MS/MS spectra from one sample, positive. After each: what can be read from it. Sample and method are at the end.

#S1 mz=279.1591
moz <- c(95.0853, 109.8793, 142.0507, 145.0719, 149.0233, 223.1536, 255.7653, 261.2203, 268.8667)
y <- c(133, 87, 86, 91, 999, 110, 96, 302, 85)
assignment <- c("C7H11+ (C9H12O4 lost)", NA, NA, NA, "C8H5O3+ (C8H18O lost)", NA, NA, NA, NA)
Annotation: Ion C16H23O4+, likely [M+H]+ of C16H22O4; structure open. Class: Benzene and substituted derivatives. This scan alone may not settle the call. Confidence 0.93. Retention time: 15.7 min.
Possible structures for C16H22O4 [M+H]+ (probability): Dibutyl phthalate, CCCCOC(=O)c1ccccc1C(=O)OCCCC 30%; Diisobutyl phthalate, CC(C)COC(=O)c1ccccc1C(=O)OCC(C)C 7%; none of these 63%

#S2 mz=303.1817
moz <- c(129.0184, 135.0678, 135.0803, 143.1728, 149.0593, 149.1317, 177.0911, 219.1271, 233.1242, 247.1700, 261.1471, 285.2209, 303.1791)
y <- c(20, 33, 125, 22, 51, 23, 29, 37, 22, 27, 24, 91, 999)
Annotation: Fragments with one fitting formula: 149.1317 C11H17+, 129.0184 C5H5O4+. Retention time: 15.8 min.

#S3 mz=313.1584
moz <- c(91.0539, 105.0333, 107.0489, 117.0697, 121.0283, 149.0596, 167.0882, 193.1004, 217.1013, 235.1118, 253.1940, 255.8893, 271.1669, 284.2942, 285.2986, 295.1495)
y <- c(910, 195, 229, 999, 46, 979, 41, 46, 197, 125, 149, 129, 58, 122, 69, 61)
assignment <- c("C7H7+", "C7H5O+", "C7H7O+", "C9H9+ (C14H12O lost)", NA, NA, NA, "C15H13+ (C8H8O lost)", "C17H13+ (C6H8O lost)", "C17H15O+ (C6H6 lost)", NA, NA, NA, NA, NA, NA)
Annotation: Ion formula probably C23H21O+. The call may need more than this one scan. Confidence 0.52. Retention time: 15.9 min.

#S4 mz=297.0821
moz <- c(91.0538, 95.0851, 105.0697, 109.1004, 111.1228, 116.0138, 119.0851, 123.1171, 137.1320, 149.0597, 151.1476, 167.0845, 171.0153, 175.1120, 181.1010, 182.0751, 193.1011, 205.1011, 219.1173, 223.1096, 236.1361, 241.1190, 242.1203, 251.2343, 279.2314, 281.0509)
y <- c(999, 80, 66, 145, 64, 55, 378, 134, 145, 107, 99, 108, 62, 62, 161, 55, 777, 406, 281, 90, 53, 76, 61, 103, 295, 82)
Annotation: Fragments with one fitting formula: 119.0851 C9H11+, 95.0851 C7H11+, 91.0538 C7H7+. Possible markers: 91.0538 (benzyl or tropylium). Retention time: 16.5 min.

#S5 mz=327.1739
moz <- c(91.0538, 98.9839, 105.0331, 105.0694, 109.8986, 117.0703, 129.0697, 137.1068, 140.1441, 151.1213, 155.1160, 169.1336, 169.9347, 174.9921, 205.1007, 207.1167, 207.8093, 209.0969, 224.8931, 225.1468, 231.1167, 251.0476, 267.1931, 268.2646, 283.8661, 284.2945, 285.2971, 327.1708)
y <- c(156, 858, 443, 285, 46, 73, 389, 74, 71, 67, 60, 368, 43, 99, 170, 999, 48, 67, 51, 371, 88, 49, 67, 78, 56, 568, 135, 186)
assignment <- c("C7H7+", NA, "C7H5O+", "C8H9+", NA, "C9H9+", "C10H9+ (C14H14O lost)", NA, NA, NA, NA, NA, NA, NA, "C16H13+ (C8H10O lost)", "C16H15+ (C8H8O lost)", NA, "C15H13O+ (C9H10 lost)", NA, NA, "C18H15+ (C6H8O lost)", NA, NA, NA, NA, NA, NA, "C24H23O+ precursor")
Annotation: Ion formula probably C24H23O+. Confidence 0.51. Retention time: 16.5 min.
Possible structures for C24H22O [M+H]+ (probability): O=C(CC(CC=Cc1ccccc1)c1ccccc1)c1ccccc1 (in silico) 7%; 1,3,4-triphenylhex-5-en-1-one, C=CC(c1ccccc1)C(CC(=O)c1ccccc1)c1ccccc1 6%; CC(=CC(CC(=O)c1ccccc1)c1ccccc1)c1ccccc1 (in silico) 3%; none of these 84%

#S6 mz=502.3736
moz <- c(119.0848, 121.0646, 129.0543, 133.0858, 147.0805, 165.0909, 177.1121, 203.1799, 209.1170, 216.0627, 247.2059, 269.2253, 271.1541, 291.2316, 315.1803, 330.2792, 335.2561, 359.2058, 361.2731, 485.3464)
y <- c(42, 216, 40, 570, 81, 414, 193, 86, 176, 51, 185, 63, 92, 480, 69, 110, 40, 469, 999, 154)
assignment <- c("C9H11+", "C8H9O+", "C6H9O3+", NA, "C10H11O+", "C10H13O2+", NA, "C15H23+", "C12H17O3+", NA, "C17H27O+", "C20H29+", "C14H23O5+", NA, "C16H27O6+ (C11H25NO lost)", NA, NA, "C18H31O7+ (C9H21N lost)", NA, "C27H49O7+ (NH3 lost)")
Annotation: Ion formula C27H52NO7+; adduct and structure open. Confidence 0.95. Retention time: 16.6 min.

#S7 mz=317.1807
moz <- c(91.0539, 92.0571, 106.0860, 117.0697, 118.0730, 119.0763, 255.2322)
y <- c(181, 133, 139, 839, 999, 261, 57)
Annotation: Fragments with one fitting formula: 117.0697 C9H9+, 106.0860 C4H12NO2+, 91.0539 C7H7+. Possible markers: 91.0539 (benzyl or tropylium). Retention time: 16.7 min.

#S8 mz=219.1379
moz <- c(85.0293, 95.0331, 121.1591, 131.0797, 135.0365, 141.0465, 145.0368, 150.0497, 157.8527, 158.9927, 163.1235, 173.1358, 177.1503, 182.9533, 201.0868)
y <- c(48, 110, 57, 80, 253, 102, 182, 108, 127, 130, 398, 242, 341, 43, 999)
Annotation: Ion formula C14H19O2+; adduct and structure open. This scan alone may not settle the call. Much of the strong signal is not assigned to this ion. Retention time: 16.8 min.

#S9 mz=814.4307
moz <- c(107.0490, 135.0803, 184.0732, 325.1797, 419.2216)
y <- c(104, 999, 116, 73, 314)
assignment <- c("C7H7O+", "C9H11O+", "C9H12O4+•", "C21H25O3+", "C27H31O4+")
Annotation: Tentatively CC(C)(c1ccc(O)cc1)c1ccc(OCC(O)COc2ccc(C(C)(C)c3ccc(OCC(O)COc4ccc(C(C)(C)c5ccc(O)cc5)cc4)cc3)cc2)cc1 or a related isomer (C51H56O8, [M+NH4]+). Class: Benzene and substituted derivatives. Confidence 0.53. Retention time: 17.1 min.
Possible structures for C51H56O8 [M+NH4]+ (probability): CC(C)(c1ccc(O)cc1)c1ccc(OCC(O)COc2ccc(C(C)(C)c3ccc(OCC(O)COc4ccc(C(C)(C)c5ccc(O)cc5)cc4)cc3)cc2)cc1 42%; none of these 58%

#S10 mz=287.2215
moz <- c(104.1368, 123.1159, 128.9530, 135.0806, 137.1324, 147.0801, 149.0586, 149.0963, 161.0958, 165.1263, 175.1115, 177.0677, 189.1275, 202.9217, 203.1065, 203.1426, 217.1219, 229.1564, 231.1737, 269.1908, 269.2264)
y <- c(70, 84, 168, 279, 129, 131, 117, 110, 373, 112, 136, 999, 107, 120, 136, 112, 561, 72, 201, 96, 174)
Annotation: Ion formula probably C16H31O4+. This scan alone may not settle the call. Retention time: 17.4 min.

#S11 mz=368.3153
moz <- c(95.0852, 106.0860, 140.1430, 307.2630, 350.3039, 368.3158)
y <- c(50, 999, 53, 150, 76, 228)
assignment <- c("C7H11+", "C4H12NO2+", "C9H18N+", "C20H35O2+ (C2H7NO lost)", "C22H40NO2+ (H2O lost)", "C22H42NO3+ precursor")
Annotation: A weak lead: FA 18:2 amide of diethanolamine, C22H41NO3, [M+H]+. Confidence 0.54. Retention time: 17.6 min.

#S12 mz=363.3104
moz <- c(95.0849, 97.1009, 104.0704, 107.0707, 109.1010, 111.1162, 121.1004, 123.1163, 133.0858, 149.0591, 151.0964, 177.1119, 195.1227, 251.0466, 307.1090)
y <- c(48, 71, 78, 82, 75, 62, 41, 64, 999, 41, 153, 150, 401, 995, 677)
assignment <- c("C7H11+", "C7H13+", NA, "C4H11O3+", "C8H13+", "C8H15+", "C9H13+", "C9H15+", NA, NA, "C6H15O4+", NA, "C8H19O5+ (C12H24 lost)", NA, NA)
Annotation: [M+H]+ of C20H42O5; probably 3,6,9,12-Tetraoxatetracosan-1-ol, CCCCCCCCCCCCOCCOCCOCCOCCO or a near isomer. Class: Organooxygen compounds. Confidence 0.89. Retention time: 17.7 min.
Possible structures for C20H42O5 [M+H]+ (probability): 3,6,9,12-Tetraoxatetracosan-1-ol, CCCCCCCCCCCCOCCOCCOCCOCCO 41%; none of these 59%

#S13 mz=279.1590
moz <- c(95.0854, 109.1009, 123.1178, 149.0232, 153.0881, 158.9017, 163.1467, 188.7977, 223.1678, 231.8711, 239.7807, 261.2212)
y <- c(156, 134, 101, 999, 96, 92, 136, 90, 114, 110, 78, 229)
assignment <- c("C7H11+ (C9H12O4 lost)", "C8H13+ (C8H10O4 lost)", NA, "C8H5O3+ (C8H18O lost)", NA, NA, NA, NA, NA, NA, NA, NA)
Annotation: Ion C16H23O4+, likely [M+H]+ of C16H22O4; structure open. Class: Benzene and substituted derivatives. This scan alone may not settle the call. Confidence 0.80. Retention time: 17.8 min.
Possible structures for C16H22O4 [M+H]+ (probability): Dibutyl phthalate, CCCCOC(=O)c1ccccc1C(=O)OCCCC 12%; Diisobutyl phthalate, CC(C)COC(=O)c1ccccc1C(=O)OCC(C)C 3%; none of these 85%

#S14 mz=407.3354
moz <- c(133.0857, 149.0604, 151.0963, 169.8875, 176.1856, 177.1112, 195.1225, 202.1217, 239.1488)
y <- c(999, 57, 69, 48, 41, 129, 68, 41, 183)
assignment <- c(NA, NA, "C6H15O4+", NA, NA, NA, "C8H19O5+", NA, "C10H23O6+ (C12H24 lost)")
Annotation: Tentatively Laureth-5, CCCCCCCCCCCCOCCOCCOCCOCCOCCO or a related isomer (C22H46O6, [M+H]+). Class: Organooxygen compounds. Confidence 0.50. Retention time: 18.1 min.
Possible structures for C22H46O6 [M+H]+ (probability): Laureth-5, CCCCCCCCCCCCOCCOCCOCCOCCOCCO 50%; CCCCCCCCC(C)CCOCCOCCOCCOCCOCCO 3%; none of these 47%

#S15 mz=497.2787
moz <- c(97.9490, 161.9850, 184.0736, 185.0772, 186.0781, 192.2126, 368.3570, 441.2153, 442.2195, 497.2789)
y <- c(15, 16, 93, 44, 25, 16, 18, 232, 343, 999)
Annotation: Ion formula C28H43NaO4P+; adduct and structure open. Another ion of the same compound would help confirm this. Retention time: 18.3 min.

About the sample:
Species: Homo sapiens
MS platform: LTQ Orbitrap Velos
Preparation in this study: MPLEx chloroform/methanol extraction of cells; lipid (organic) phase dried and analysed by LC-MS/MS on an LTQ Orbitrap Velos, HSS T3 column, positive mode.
Run details: treatment: mock infection (no virus); material: primary lung fibroblasts; method: lipidomics LC-MS/MS, positive mode, HSS T3, LTQ Orbitrap Velos; time: 24 h
Data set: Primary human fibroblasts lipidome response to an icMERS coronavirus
